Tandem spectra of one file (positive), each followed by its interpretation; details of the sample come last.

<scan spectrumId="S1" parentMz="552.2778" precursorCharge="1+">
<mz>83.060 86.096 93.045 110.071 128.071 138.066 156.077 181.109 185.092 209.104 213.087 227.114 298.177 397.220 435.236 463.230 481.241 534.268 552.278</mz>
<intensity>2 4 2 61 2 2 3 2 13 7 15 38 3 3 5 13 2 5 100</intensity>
<ion>"" "C5H12N+" "" "C5H8N3+" "" "" "C6H10N3O2+" "" "C8H13N2O3+" "C9H13N4O2+" "" "C9H15N4O3+" "" "C17H29N6O5+ loss of C7H9NO3" "C20H31N6O5+ loss of C4H7NO3" "C21H31N6O6+ loss of C3H7NO2" "" "C24H36N7O7+ loss of H2O" "precursor"</ion>
</scan>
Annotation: Ion formula probably C24H38N7O8+. Likely class: Polypeptides. (p = 0.82). tR 3.6 min.

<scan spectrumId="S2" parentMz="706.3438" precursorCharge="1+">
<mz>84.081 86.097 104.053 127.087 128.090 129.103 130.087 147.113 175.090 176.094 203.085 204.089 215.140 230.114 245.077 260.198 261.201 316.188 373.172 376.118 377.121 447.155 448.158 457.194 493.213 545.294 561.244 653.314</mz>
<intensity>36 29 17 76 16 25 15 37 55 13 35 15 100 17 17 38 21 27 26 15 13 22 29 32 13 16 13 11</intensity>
<ion>"C5H10N+" "C5H12N+" "C4H10NS+" "C6H11N2O+" "" "C6H13N2O+" "C6H12NO2+" "C6H15N2O2+" "C7H15N2OS+" "" "" "" "C10H19N2O3+" "C10H12N7+" "" "C12H26N3O3+" "" "C15H22N7O+" "" "" "" "" "" "" "C19H33N4O11+" "C23H41N6O9+ loss of C6H11NO2S" "" ""</ion>
</scan>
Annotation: Ion C29H52N7O11S+, likely [M+H]+ of C29H51N7O11S; structure open. Likely class: Polypeptides. This scan alone may not settle the call. (p = 0.92). tR 3.6 min.

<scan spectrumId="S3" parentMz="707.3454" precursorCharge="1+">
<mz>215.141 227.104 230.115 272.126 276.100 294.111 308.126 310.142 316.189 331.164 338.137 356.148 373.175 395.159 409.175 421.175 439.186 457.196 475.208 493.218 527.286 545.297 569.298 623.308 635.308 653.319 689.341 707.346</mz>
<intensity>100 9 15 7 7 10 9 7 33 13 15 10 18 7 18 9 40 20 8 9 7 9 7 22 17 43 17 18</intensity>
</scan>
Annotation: Ion formula probably C29H52N7O11S+. What was isolated is the M+1 isotope of that ion. (p = 0.52). tR 3.6 min.

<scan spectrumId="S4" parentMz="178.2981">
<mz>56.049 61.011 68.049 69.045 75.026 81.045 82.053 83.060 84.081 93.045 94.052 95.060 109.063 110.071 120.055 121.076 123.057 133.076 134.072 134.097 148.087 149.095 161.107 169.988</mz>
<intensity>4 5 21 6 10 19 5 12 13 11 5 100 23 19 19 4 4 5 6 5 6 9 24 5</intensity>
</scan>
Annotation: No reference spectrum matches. No formula scored well. tR 3.6 min.

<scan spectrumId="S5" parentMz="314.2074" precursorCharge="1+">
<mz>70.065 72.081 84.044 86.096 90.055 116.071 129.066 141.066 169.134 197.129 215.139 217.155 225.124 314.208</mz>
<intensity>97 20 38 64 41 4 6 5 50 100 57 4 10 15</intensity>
<ion>"C4H8N+" "C4H10N+" "C4H6NO+" "C5H12N+" "C3H8NO2+" "" "C5H9N2O2+ loss of C10H19NO2" "C6H9N2O2+ loss of C9H19NO2" "C9H17N2O+ loss of C6H11NO3" "C10H17N2O2+ loss of C5H11NO2" "C10H19N2O3+ loss of C5H9NO" "C10H21N2O3+ loss of C5H7NO" "C11H17N2O3+ loss of C4H11NO" "precursor"</ion>
</scan>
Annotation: Tentatively Pro-Val-Val, CC(C)C(NC(=O)C(NC(=O)C1CCCN1)C(C)C)C(=O)O or a related isomer (C15H27N3O4, [M+H]+). (p = 0.59). tR 3.7 min.
Structure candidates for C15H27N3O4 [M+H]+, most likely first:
- 0.59 Pro-Val-Val, CC(C)C(NC(=O)C(NC(=O)C1CCCN1)C(C)C)C(=O)O
- 0.41 something else

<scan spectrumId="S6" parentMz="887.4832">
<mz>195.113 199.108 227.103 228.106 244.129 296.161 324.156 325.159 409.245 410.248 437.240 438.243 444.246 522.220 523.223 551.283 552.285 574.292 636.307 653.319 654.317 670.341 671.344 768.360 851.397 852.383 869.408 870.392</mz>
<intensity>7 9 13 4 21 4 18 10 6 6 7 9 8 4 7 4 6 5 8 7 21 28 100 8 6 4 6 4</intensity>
<ion>"C10H15N2O2+" "C9H15N2O3+" "" "" "" "" "" "C24H21O+" "" "" "" "" "" "C23H32N5O9+" "" "" "" "C21H44N5O13+" "" "" "" "" "" "" "" "" "" ""</ion>
</scan>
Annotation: Ion C38H67N10O14+, likely [2M+H]+ of C19H33N5O7; structure open. This ion alone may not settle the call. (p = 0.83). tR 3.7 min.

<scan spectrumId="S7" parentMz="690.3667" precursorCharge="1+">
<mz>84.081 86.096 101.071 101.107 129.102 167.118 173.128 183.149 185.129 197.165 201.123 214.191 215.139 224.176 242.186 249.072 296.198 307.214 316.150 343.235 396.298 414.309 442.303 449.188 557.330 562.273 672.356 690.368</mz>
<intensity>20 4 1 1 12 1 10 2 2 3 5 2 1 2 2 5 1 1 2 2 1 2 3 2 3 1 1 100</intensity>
<ion>"C5H10N+" "C5H12N+" "C4H9N2O+" "C5H13N2+" "C6H13N2O+" "C9H15N2O+" "C8H17N2O2+" "C10H19N2O+" "C9H17N2O2+" "C11H21N2O+" "C9H17N2O3+" "C11H24N3O+" "C10H19N2O3+" "C12H22N3O+" "C12H24N3O2+" "C8H13N2O7+" "C15H26N3O3+" "C16H27N4O2+" "" "C16H31N4O4+" "C20H38N5O3+" "" "C21H40N5O5+" "C17H29N4O10+" "" "" "C29H50N7O11+ loss of H2O" "precursor"</ion>
</scan>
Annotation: Ion formula probably C29H52N7O12+. (p = 0.69). tR 3.4 min.

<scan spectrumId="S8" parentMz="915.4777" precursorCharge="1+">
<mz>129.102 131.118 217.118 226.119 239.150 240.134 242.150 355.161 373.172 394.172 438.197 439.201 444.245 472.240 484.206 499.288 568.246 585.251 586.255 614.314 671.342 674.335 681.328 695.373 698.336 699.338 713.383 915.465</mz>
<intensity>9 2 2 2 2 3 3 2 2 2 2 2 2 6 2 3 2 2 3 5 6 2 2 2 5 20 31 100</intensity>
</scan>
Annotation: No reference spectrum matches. No formula scored well. By mass alone: 131.118 C6H15N2O+, 129.102 C6H13N2O+. tR 3.6 min.

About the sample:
Mass spectrometer: Orbitrap Fusion Lumos
Preparation in this study: Culture extracted with methanol-water (4:1); reverse-phase C18 LC-MS, positive electrospray, Orbitrap Fusion Lumos.
Run type: medium control
Treatment: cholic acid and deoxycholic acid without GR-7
Material: culture
Extract: methanol-water (4:1)
Method: C18 reverse phase, positive ESI, Orbitrap Fusion Lumos
Data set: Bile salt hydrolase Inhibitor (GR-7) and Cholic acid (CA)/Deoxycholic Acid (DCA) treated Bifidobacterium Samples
